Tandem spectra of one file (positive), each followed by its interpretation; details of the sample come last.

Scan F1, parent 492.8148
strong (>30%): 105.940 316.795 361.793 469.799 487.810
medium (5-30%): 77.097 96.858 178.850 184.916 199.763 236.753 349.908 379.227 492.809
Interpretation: Reads as inorganic or metal-containing ion. The spectrum may be mixed. RT 256 s. Energy setting: 35.

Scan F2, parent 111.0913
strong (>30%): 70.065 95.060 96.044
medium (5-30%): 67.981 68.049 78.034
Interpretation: The ion is C6H11N2+. RT 258 s. Energy setting: 35.
Peaks: m/z 95.060 C5H7N2+; m/z 70.065 C4H8N+; m/z 68.049 C4H6N+

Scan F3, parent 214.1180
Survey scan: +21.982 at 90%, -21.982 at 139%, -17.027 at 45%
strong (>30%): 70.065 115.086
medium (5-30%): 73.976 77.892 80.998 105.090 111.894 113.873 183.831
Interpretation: Tentative composition C9H16N3O3+. RT 253 s. Energy setting: 35.
Peaks: m/z 115.086 C5H11N2O+; m/z 105.090 C5H13O2+; m/z 70.065 C4H8N+

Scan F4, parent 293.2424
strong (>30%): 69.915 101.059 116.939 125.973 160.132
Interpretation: Likely Edetol, CC(O)CN(CCN(CC(C)O)CC(C)O)CC(C)O (C14H32N2O4, [M+H]+). RT 240 s. Energy setting: 35.
Possible structures for C14H32N2O4 [M+H]+ (probability): Edetol, CC(O)CN(CCN(CC(C)O)CC(C)O)CC(C)O (90%); something else (10%)
Peaks: m/z 160.132 C8H18NO2+; m/z 101.059 C5H9O2+

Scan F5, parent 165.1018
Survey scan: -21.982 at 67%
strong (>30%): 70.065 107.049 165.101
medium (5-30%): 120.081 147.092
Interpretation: C9H13N2O+; most likely C9H12N2O as [M+H]+. No structure assigned. RT 254 s. Energy setting: 35.
Possible structures for C9H12N2O [M+H]+ (probability): 3-(Azetidin-2-ylmethoxy)pyridine, c1cncc(OCC2CCN2)c1 (15%); something else (85%)
Peaks: m/z 165.101 C9H13N2O+ precursor; m/z 147.092 C9H11N2+; m/z 120.081 C8H10N+; m/z 107.049 C7H7O+; m/z 70.065 C4H8N+

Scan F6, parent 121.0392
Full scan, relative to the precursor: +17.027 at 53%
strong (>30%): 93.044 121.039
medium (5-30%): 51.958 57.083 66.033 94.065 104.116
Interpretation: C6H5N2O+; most likely C6H4N2O as [M+H]+. No structure assigned. A better scan would help confirm this. RT 246 s. Energy setting: 35.
Peaks: m/z 121.039 C6H5N2O+ precursor; m/z 93.044 C5H5N2+; m/z 66.033 C4H4N+

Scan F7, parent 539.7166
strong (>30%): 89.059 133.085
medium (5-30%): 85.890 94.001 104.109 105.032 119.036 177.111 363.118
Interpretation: No confident match or formula. The spectrum may be mixed. RT 256 s. Energy setting: 35.

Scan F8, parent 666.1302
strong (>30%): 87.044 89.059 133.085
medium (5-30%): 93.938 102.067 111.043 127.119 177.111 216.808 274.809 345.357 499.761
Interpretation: Not annotated. RT 244 s. Energy setting: 35.

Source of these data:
Source: Homo sapiens
Instrument: Obitrap ID-X Tribrid
Time: 219 days post-mortem
Clinical group: deceased body donor
Material: tibial bone
Decomposition stage: Skeletonised
Method: HILIC, positive ESI, metabolomics
Data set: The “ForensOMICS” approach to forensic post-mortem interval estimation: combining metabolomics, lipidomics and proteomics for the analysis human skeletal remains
